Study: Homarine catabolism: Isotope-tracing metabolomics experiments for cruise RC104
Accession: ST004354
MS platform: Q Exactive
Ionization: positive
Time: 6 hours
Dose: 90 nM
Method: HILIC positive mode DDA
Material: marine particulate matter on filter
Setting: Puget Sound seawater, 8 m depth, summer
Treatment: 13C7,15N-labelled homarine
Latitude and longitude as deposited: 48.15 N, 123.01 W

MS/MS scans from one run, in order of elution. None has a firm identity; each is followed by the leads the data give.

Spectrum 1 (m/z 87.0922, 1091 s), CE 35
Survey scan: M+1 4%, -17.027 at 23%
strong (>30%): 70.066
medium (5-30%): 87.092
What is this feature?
Ion C4H11N2+, likely [M+H]+ of C4H10N2; structure open. (p = 0.85).
Structure candidates for C4H10N2 [M+H]+, most likely first: 2-methylprop-1-ene-1,1-diamine, CC(C)=C(N)N, p=0.11 | 1-imino-2-methylpropan-2-amine, CC(C)(N)C=N, p=0.04 | but-3-ene-1,1-diamine, C=CCC(N)N, p=0.04 | 2-(methylideneamino)propan-2-amine, C=NC(C)(C)N, p=0.04 | pyrrolidin-3-amine, NC1CCNC1, p=0.03 | other, p=0.74
Peak assignments: 87.092 C4H11N2+ precursor | 70.066 C4H8N+ loss of NH3

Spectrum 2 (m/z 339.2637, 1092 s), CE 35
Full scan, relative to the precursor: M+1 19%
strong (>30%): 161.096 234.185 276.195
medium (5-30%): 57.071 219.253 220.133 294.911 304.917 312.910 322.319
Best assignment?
Unknown.

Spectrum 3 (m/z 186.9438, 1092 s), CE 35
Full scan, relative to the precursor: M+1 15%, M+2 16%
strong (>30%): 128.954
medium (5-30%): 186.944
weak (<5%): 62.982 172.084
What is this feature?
Reads as inorganic or metal-containing ion. (p = 0.80)

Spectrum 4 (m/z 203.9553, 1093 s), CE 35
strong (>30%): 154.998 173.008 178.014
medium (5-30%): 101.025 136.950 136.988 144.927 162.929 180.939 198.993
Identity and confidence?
Reads as inorganic or metal-containing ion. This scan alone may not settle the call. (p = 0.78)

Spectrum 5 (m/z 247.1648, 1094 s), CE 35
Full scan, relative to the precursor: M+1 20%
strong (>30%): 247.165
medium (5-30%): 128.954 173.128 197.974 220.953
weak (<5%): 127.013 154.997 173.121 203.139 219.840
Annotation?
By mass alone: 173.128 C8H17N2O2+.

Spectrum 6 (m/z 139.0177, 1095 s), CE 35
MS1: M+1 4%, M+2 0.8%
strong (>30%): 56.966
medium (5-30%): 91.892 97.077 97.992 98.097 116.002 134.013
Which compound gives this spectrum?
Likely calcium adduct ion: CaC4H7N2O+. (p = 0.59)

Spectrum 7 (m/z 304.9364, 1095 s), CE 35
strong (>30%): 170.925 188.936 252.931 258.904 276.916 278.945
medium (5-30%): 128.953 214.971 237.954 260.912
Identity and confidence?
Reads as inorganic or metal-containing ion. (p = 0.80)

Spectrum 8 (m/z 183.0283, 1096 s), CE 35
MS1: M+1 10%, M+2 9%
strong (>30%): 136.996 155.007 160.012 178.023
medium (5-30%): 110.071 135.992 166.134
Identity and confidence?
No annotation.

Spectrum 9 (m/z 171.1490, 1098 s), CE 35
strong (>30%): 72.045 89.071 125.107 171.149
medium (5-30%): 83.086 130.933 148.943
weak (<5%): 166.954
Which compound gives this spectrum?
Ion C9H19N2O+, likely [M+H]+ of C9H18N2O; structure open. This scan alone may not settle the call. (p = 0.90) The spectrum may be mixed.
Structure candidates for C9H18N2O [M+H]+, most likely first: 3-Cyclohexyl-1,1-dimethylurea, CN(C)C(=O)NC1CCCCC1, p=0.14 | other, p=0.86
Peak assignments: 171.149 C9H19N2O+ precursor | 125.107 C7H13N2+ loss of C2H6O | 89.071 C3H9N2O+ loss of C6H10 | 83.086 C6H11+ loss of C3H8N2O | 72.045 C3H6NO+ loss of C6H13N

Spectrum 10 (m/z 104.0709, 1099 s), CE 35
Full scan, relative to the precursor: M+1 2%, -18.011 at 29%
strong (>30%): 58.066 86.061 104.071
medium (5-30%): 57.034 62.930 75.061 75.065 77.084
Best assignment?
Tentatively 3-aminoisobutanoic acid, CC(CN)C(=O)O or a related isomer (C4H9NO2, [M+H]+). (p = 0.56).
Structure candidates for C4H9NO2 [M+H]+, most likely first: 3-aminoisobutanoic acid, CC(CN)C(=O)O, p=0.35 | other, p=0.65
Peak assignments: 104.071 C4H10NO2+ precursor | 86.061 C4H8NO+ loss of H2O | 58.066 C3H8N+ loss of CH2O2 | 57.034 C3H5O+ loss of CH5NO

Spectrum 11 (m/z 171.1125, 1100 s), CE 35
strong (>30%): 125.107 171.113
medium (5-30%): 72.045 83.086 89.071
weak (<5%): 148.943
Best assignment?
Ion C8H15N2O2+, likely [M+H]+ of C8H14N2O2; structure open. Likely class: Carboxylic acids and derivatives. (p = 0.83) The spectrum may be mixed.
Peak assignments: 171.113 C8H15N2O2+ precursor | 125.107 C7H13N2+ loss of CH2O2 | 89.071 C3H9N2O+ loss of C5H6O | 83.086 C6H11+ loss of C2H4N2O2 | 72.045 C3H6NO+ loss of C5H9NO

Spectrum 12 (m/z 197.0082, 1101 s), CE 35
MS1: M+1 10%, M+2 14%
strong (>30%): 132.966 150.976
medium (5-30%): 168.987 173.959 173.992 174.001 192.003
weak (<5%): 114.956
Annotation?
Reads as inorganic or metal-containing ion. (p = 0.80)

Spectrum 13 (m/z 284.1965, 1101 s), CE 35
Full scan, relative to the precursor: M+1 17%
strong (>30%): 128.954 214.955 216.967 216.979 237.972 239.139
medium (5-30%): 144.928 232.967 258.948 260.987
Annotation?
Reads as inorganic or metal-containing ion. This scan alone may not settle the call. (p = 0.78)

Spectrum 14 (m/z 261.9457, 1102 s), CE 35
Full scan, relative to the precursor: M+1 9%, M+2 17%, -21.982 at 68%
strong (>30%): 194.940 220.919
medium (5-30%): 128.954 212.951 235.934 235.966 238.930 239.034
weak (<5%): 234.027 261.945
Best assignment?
Reads as inorganic or metal-containing ion. (p = 0.80)

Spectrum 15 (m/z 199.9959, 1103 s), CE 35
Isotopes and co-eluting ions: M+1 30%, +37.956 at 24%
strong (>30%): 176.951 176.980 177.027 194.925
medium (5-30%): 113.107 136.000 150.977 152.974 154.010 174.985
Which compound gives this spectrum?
Reads as inorganic or metal-containing ion. (p = 0.80)

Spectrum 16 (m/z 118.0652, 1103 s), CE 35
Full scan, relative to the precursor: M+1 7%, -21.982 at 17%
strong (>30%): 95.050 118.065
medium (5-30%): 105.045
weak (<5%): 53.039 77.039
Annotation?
Ion formula probably C8H8N+.

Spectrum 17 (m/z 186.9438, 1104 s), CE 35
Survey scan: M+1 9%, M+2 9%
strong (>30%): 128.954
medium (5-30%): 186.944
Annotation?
Reads as inorganic or metal-containing ion. (p = 0.80)

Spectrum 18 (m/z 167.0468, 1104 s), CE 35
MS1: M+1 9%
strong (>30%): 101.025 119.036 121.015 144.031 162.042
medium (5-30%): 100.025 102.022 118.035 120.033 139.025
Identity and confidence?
Ion formula probably C5H12O4P+. Another ion of the same compound would help confirm this. Much of the strong signal is not assigned to this ion.

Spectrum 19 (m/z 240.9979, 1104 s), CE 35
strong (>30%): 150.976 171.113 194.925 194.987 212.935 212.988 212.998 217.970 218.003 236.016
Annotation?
No confident match or formula. The spectrum may be mixed.

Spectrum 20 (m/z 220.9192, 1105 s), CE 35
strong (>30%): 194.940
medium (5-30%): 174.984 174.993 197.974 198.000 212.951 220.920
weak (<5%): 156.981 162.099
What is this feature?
Reads as inorganic or metal-containing ion. (p = 0.80) The spectrum may be mixed.

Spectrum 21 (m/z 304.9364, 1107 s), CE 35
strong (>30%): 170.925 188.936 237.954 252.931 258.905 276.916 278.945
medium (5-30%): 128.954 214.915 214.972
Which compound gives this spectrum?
Reads as inorganic or metal-containing ion. (p = 0.80)

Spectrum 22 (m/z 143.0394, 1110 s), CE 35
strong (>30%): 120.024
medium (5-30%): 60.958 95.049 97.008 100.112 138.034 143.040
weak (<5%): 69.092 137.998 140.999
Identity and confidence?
By mass alone: 95.049 C6H7O+. The spectrum may be mixed.

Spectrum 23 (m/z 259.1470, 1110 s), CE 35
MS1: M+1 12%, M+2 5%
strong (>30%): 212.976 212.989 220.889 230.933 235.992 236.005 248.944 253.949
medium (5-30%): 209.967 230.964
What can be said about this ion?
Reads as inorganic or metal-containing ion. This scan alone may not settle the call. (p = 0.78)

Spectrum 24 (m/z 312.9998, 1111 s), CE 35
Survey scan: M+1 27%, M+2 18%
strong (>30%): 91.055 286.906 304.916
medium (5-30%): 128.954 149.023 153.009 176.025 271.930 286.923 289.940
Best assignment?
By mass alone: 149.023 C8H5O3+, 91.055 C7H7+. Possible markers: 149.023 (phthalate), 91.055 (benzyl or tropylium).

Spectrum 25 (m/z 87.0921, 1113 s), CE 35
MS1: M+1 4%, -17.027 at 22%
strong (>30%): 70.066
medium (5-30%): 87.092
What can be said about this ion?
Ion C4H11N2+, likely [M+H]+ of C4H10N2; structure open. (p = 0.85).
Structure candidates for C4H10N2 [M+H]+, most likely first: 2-methylprop-1-ene-1,1-diamine, CC(C)=C(N)N, p=0.11 | 1-imino-2-methylpropan-2-amine, CC(C)(N)C=N, p=0.04 | but-3-ene-1,1-diamine, C=CCC(N)N, p=0.04 | 2-(methylideneamino)propan-2-amine, C=NC(C)(C)N, p=0.04 | pyrrolidin-3-amine, NC1CCNC1, p=0.03 | other, p=0.74
Peak assignments: 87.092 C4H11N2+ precursor | 70.066 C4H8N+ loss of NH3

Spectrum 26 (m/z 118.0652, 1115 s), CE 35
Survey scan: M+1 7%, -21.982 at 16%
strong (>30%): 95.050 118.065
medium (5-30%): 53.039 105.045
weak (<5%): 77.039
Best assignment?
Ion formula probably C8H8N+.

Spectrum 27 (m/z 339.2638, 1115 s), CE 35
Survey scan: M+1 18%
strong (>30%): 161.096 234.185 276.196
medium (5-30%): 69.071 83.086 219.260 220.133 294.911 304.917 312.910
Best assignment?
By mass alone: 83.086 C6H11+.

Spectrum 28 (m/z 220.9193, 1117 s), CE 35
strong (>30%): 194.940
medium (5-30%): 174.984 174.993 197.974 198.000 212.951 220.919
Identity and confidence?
Reads as inorganic or metal-containing ion. (p = 0.80) The spectrum may be mixed.

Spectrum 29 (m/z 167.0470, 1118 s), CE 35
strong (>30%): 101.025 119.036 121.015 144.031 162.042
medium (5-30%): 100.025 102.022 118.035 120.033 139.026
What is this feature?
No confident match or formula. The spectrum may be mixed.

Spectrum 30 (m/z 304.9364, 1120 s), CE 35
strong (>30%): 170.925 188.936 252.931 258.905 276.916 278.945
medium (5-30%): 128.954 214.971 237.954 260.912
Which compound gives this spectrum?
Reads as inorganic or metal-containing ion. (p = 0.80)
